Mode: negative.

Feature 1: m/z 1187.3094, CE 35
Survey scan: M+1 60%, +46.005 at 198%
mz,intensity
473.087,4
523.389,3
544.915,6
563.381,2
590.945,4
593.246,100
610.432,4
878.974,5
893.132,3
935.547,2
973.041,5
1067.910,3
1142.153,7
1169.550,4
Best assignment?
Tentative composition C54H59O30-. Some main peaks are unassigned, so the spectrum may be mixed. Retention 46.6 min.

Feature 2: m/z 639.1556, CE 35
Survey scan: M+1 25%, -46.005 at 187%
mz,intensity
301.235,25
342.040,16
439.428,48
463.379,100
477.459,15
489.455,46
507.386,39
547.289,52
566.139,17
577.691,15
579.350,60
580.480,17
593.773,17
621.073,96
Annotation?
Tentative composition C28H31O17-. Some main peaks are unassigned, so the spectrum may be mixed. Retention 46.7 min.

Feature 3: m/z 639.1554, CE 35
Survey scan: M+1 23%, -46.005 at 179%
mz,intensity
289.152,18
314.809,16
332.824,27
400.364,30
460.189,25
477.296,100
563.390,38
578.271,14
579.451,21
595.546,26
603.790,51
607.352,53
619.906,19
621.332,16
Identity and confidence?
Tentative composition C28H31O17-. A better scan would help confirm this. Some main peaks are unassigned, so the spectrum may be mixed. Retention 46.7 min.

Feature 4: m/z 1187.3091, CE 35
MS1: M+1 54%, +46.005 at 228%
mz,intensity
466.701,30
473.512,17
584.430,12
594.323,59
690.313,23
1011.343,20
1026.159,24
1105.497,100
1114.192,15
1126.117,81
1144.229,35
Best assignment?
Tentative composition C54H59O30-. Some main peaks are unassigned, so the spectrum may be mixed. Retention 46.7 min.

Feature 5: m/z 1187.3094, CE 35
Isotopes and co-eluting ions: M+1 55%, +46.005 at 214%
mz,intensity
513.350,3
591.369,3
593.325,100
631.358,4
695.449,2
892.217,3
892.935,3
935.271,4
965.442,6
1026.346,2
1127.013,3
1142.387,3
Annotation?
Tentative composition C54H59O30-. Some main peaks are unassigned, so the spectrum may be mixed. Retention 46.7 min.

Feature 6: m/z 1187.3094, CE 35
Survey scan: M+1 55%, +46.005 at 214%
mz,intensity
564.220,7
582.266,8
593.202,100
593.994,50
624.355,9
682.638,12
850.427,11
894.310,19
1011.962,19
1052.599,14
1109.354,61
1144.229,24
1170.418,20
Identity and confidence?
Tentative composition C54H59O30-. Some main peaks are unassigned, so the spectrum may be mixed. Retention 46.7 min.

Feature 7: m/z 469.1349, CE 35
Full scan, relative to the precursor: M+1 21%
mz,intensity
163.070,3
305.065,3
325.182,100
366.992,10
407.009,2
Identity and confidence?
Tentative composition C21H25O12-. A better scan would help confirm this. Some main peaks are unassigned, so the spectrum may be mixed. Retention 46.7 min.

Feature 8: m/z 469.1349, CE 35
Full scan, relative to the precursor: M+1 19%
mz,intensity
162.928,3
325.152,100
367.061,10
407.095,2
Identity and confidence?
Tentative composition C21H25O12-. A better scan would help confirm this. Some main peaks are unassigned, so the spectrum may be mixed. Retention 46.7 min.

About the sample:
Listed for the study as a whole: Petroselinum crispum, blank sample
Instrument: LTQ-FT (Thermo Fisher Scientific)
Run details: organism: Petroselinum crispum; cultivar: Paramount; treatment: greenhouse grown; tissue: shoot
Dataset: LC-MS analysis of parsley
